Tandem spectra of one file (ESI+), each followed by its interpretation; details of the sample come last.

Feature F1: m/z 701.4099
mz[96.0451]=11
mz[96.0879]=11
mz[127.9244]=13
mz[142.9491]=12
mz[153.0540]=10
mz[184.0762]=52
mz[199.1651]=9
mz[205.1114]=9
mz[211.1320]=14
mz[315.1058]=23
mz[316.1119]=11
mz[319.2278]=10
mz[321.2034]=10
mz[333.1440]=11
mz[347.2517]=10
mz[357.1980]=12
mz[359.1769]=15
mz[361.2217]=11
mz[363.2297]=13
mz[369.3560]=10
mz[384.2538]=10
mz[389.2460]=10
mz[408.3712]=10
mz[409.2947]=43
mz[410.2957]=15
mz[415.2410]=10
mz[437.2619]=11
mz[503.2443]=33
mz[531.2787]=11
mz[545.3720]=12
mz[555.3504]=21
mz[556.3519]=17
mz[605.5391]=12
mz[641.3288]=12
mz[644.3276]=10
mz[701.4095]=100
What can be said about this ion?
Precursor loses C6H10O4 to 555.3504. Small ions: 96.0451 C5H6NO+. No confident formula. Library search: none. Retention time: 7.6 min.

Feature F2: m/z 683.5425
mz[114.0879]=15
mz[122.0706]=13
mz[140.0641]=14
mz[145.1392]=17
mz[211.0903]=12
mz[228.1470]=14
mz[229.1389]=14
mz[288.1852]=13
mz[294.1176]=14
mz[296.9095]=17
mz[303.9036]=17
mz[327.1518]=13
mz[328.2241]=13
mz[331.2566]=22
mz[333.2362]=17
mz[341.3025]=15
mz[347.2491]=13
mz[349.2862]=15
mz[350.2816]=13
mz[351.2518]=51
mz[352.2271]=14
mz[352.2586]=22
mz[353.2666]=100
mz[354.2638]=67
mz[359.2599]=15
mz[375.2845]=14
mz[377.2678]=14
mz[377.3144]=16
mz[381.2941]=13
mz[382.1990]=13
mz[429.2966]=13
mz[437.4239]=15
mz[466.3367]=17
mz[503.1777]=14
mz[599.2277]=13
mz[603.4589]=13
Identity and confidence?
Composition C38H76NaO8+; not identified further. A better scan would help confirm this. Retention time: 8.5 min.

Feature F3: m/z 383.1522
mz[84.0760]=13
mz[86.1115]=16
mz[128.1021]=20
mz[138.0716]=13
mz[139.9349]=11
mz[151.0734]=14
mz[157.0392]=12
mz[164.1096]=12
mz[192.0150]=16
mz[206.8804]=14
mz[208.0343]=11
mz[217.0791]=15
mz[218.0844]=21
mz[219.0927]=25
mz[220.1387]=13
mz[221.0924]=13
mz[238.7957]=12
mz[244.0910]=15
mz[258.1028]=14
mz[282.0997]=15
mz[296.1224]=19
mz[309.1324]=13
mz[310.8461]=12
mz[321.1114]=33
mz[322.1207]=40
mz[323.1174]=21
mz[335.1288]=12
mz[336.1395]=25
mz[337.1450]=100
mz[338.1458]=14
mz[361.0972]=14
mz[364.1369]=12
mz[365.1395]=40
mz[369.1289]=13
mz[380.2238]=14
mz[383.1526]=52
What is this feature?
Tentative composition C22H24ClN2O2+. Retention time: 4.6 min.

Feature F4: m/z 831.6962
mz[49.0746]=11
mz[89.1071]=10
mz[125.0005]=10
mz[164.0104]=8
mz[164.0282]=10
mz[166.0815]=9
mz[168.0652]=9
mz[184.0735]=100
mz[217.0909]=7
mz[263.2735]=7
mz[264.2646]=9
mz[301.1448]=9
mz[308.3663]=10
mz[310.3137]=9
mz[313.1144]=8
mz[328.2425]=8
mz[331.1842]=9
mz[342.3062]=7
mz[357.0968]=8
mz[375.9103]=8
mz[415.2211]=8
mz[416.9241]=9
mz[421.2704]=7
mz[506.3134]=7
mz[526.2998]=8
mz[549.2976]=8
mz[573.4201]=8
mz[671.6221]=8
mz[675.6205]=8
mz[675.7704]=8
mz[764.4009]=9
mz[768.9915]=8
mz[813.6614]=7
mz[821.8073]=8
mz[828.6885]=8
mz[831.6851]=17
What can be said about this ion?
A weak lead: SM 42:1;O3, C47H95N2O7P, [M+H]+. Retention time: 7.3 min.
Assigned peaks: m/z 831.6851 C47H96N2O7P+ precursor | m/z 263.2735 C19H35+ | m/z 184.0735 C5H15NO4P+ | m/z 168.0652 C8H10NO3+ | m/z 164.0104 C4H7NO4P+ | m/z 125.0005 C2H6O4P+ | m/z 89.1071 C4H13N2+

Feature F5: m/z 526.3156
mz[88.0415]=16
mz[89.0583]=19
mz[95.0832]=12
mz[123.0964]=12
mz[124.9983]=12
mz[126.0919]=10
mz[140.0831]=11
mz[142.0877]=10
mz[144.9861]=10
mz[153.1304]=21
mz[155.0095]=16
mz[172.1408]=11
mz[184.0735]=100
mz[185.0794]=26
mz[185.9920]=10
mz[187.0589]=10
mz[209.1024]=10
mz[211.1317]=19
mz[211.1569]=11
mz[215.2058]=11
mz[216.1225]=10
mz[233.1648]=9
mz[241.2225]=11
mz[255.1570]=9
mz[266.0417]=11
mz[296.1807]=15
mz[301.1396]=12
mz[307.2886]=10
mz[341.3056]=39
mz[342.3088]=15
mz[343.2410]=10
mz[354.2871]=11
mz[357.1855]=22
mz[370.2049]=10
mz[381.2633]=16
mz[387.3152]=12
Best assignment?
A weak lead: LPS 18:0, C24H48NO9P, [M+H]+. A better scan would help confirm this. Retention time: 7.3 min.
Assigned peaks: m/z 381.2633 C22H37O5+ | m/z 343.2410 C19H36O3P+ | m/z 341.3056 C21H41O3+ | m/z 301.1396 C11H26O7P+ | m/z 266.0417 C8H13NO7P+ | m/z 255.1570 C14H23O4+ | m/z 216.1225 C10H18NO4+ | m/z 211.1317 C12H19O3+ | m/z 209.1024 C8H17O6+ | m/z 187.0589 C8H11O5+ | m/z 184.0735 C5H15NO4P+ | m/z 155.0095 C3H8O5P+ | m/z 126.0919 C7H12NO+ | m/z 89.0583 C4H9O2+

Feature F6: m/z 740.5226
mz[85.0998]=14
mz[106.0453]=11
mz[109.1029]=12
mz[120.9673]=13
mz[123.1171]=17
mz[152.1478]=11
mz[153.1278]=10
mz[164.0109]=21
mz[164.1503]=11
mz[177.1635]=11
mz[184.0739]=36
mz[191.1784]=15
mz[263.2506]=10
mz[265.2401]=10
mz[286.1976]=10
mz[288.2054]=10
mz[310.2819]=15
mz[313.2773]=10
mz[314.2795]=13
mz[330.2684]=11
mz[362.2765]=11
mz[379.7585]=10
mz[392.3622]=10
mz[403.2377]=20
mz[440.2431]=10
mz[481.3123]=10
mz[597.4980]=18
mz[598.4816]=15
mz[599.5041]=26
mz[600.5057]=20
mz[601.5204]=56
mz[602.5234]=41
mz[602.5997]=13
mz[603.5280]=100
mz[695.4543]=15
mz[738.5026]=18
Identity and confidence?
Tentative composition C41H75NO8P+. Class: Glycerophospholipids. Retention time: 10.0 min.
Assigned peaks: m/z 601.5204 C39H69O4+ | m/z 599.5041 C39H67O4+ | m/z 597.4980 C36H70O4P+ | m/z 440.2431 C19H39NO8P+ | m/z 403.2377 C24H36O3P+ | m/z 313.2773 C22H35N+• | m/z 191.1784 C14H23+ | m/z 184.0739 C5H15NO4P+ | m/z 177.1635 C13H21+ | m/z 164.0109 C4H7NO4P+ | m/z 153.1278 C10H17O+ | m/z 123.1171 C9H15+ | m/z 120.9673 C2H2O4P+ | m/z 85.0998 C6H13+

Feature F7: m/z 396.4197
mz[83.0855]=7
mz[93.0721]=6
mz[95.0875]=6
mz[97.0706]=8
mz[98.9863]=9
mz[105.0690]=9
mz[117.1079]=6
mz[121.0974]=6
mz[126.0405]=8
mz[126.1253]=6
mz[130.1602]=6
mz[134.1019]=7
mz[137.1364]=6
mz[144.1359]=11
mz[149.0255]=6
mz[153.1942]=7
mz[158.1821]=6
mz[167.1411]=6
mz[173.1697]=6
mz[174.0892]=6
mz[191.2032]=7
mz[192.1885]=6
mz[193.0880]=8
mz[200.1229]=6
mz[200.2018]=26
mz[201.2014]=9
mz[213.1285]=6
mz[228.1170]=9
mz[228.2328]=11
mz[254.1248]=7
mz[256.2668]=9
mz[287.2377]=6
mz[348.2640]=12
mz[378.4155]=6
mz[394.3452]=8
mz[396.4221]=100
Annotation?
Tentative composition C26H54NO+. Retention time: 11.5 min.

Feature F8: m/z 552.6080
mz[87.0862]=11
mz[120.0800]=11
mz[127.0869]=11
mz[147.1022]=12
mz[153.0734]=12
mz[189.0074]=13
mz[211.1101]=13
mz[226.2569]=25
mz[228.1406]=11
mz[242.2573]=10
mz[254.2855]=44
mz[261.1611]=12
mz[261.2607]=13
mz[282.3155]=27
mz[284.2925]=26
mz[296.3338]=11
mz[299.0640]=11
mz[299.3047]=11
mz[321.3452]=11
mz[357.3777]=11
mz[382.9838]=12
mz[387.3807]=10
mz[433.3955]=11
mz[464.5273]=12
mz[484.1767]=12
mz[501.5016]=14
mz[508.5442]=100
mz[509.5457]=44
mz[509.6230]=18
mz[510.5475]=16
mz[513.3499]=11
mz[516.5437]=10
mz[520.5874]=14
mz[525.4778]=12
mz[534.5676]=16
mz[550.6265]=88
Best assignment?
Tentative composition C37H78NO+. Much of the strong signal is not assigned to this ion. Retention time: 12.5 min.

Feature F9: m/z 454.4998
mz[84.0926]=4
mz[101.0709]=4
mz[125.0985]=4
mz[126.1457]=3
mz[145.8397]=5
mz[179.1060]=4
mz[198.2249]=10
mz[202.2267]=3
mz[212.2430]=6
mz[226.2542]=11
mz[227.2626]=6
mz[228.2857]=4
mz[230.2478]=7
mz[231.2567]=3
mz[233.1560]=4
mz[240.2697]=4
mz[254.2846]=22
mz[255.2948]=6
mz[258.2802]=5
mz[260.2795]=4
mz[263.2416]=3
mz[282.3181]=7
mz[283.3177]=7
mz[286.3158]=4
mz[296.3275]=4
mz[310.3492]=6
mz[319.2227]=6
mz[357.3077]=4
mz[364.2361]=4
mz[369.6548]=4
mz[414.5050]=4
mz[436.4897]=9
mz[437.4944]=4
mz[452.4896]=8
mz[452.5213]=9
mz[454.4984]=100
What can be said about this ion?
Tentative composition C30H64NO+. Retention time: 13.1 min.

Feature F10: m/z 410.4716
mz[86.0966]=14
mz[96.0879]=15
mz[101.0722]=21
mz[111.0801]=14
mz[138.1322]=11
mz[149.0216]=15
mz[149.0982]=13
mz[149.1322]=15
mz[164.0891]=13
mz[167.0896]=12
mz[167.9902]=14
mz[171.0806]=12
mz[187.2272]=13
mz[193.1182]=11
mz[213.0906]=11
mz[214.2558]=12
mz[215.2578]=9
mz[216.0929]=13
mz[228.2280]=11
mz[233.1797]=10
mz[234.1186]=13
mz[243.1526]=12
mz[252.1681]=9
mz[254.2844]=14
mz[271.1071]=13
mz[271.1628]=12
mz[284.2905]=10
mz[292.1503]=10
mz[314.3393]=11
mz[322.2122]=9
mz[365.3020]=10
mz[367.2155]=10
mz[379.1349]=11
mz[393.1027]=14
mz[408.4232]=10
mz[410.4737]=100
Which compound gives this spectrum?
Tentative composition C28H60N+. A better scan would help confirm this. Much of the strong signal is not assigned to this ion. Retention time: 12.4 min.

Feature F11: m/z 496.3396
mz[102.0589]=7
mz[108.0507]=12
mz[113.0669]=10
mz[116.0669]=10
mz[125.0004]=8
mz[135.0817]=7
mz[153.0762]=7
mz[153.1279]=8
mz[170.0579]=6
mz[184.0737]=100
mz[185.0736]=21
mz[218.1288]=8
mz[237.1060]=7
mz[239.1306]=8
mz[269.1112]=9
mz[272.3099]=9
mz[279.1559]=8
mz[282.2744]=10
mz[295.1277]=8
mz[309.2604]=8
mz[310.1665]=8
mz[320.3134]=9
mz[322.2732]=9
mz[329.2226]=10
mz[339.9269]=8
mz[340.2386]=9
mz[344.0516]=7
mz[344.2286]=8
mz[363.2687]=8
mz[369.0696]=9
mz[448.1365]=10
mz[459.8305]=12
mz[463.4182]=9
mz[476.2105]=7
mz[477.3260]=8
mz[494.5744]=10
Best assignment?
Tentative composition C24H51NO7P+. Retention time: 6.6 min.
Assigned peaks: m/z 295.1277 C12H24O6P+ | m/z 184.0737 C5H15NO4P+ | m/z 170.0579 C4H13NO4P+ | m/z 153.1279 C10H17O+ | m/z 125.0004 C2H6O4P+

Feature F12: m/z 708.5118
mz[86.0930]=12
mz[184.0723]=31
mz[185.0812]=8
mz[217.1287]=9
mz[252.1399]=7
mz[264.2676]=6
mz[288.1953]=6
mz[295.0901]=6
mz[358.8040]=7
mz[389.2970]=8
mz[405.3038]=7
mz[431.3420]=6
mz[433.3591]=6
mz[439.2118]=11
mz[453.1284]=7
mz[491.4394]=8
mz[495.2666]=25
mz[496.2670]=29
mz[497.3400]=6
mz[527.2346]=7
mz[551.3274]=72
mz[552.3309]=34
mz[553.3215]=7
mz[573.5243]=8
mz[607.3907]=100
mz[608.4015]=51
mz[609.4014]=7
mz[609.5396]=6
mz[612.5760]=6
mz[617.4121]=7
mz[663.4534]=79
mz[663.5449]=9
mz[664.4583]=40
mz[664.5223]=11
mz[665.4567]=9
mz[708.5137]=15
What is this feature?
Precursor loses CO2 to 664.5223, C2H7N to 663.4534. No confident formula. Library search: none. Retention time: 10.5 min.

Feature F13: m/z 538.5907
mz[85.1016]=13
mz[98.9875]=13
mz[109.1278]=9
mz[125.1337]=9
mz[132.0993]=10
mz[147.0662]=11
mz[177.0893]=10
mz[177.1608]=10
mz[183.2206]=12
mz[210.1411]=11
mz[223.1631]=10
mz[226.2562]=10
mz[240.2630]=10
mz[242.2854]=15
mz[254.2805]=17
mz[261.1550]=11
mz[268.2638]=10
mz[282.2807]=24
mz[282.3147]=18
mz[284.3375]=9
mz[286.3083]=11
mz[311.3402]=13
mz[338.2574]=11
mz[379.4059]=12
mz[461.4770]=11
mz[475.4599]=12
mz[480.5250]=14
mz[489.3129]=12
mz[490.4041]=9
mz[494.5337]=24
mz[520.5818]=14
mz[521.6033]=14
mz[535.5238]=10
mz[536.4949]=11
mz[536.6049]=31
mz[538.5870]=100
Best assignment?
Tentative composition C36H76NO+. A better scan would help confirm this. Retention time: 12.0 min.

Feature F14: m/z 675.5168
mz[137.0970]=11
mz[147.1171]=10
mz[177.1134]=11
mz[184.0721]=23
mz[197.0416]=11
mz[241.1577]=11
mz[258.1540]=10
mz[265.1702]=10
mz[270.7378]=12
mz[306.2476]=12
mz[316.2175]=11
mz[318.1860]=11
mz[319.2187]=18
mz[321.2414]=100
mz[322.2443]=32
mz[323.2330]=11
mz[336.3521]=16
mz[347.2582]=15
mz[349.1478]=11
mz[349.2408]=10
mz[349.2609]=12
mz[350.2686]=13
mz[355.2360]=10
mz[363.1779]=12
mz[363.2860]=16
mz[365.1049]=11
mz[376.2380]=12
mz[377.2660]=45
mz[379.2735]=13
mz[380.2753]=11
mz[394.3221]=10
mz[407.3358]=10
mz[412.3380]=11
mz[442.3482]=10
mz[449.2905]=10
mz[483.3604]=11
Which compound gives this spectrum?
Small ions: 147.1171 C11H15+, 137.0970 C9H13O+. No confident formula. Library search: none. Retention time: 8.0 min.

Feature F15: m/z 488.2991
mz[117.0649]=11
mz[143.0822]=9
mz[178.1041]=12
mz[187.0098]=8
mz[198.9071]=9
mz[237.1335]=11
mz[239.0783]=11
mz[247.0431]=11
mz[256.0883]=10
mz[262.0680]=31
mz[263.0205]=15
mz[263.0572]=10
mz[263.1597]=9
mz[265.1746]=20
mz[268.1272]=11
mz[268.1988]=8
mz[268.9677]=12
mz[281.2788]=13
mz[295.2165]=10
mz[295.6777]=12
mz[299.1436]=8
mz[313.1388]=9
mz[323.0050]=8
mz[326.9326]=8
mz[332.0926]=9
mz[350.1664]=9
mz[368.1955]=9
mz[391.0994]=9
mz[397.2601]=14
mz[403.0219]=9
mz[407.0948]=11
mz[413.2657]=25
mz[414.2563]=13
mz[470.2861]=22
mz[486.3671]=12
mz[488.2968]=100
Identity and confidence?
Tentative composition C26H43NNaO6+. Retention time: 4.8 min.

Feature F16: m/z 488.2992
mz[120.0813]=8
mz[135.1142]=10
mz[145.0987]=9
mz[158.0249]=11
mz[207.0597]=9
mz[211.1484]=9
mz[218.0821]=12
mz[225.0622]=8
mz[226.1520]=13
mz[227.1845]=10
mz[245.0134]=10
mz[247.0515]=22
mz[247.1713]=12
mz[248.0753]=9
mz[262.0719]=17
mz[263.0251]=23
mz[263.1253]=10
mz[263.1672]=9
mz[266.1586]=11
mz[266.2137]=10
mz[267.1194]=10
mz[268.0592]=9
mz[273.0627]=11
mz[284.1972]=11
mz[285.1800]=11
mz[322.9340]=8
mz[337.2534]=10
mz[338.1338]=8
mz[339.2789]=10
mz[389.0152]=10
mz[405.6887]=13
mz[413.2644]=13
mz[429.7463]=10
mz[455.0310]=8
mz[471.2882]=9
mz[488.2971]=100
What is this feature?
Tentative composition C26H43NNaO6+. A better scan would help confirm this. Retention time: 4.9 min.

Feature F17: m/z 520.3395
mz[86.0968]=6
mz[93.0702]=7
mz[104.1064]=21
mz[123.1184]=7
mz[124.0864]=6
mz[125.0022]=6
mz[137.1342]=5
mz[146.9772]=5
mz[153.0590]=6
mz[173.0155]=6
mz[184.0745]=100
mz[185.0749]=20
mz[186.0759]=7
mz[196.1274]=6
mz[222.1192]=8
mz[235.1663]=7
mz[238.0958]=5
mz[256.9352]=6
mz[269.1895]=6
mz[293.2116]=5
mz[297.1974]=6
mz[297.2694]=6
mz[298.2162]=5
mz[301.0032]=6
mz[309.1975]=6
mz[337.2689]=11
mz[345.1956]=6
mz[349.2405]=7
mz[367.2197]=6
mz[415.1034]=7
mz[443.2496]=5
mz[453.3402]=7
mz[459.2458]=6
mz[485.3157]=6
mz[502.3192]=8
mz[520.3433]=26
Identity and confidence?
A weak lead: LPC 18:2, C26H50NO7P, [M+H]+. Retention time: 6.6 min.
Assigned peaks: m/z 520.3433 C26H51NO7P+ precursor | m/z 293.2116 C18H29O3+ | m/z 269.1895 C19H25O+ | m/z 184.0745 C12H10NO+ | m/z 104.1064 C5H14NO+ | m/z 93.0702 C7H9+ | m/z 86.0968 C5H12N+

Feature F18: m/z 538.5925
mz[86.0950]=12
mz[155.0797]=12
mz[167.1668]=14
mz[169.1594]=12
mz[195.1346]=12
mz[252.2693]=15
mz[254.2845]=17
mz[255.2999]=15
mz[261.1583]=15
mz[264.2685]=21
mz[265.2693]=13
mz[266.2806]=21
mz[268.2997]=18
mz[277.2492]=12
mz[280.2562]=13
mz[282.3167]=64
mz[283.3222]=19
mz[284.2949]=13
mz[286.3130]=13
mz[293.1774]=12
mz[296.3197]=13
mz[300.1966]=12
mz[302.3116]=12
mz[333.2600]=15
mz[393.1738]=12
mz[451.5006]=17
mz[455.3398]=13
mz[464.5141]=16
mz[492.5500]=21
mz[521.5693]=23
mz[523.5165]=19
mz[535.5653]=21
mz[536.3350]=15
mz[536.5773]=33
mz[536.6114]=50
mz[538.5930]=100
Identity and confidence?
Tentative composition C36H76NO+. Retention time: 10.5 min.

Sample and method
Organism or sample type: Pseudomonas aeruginosa
MS platform: maXis
Sample: treatment: no bicarbonate (control); strain: PACF08
Project: Bicarbonate and Pseudomonas 3D
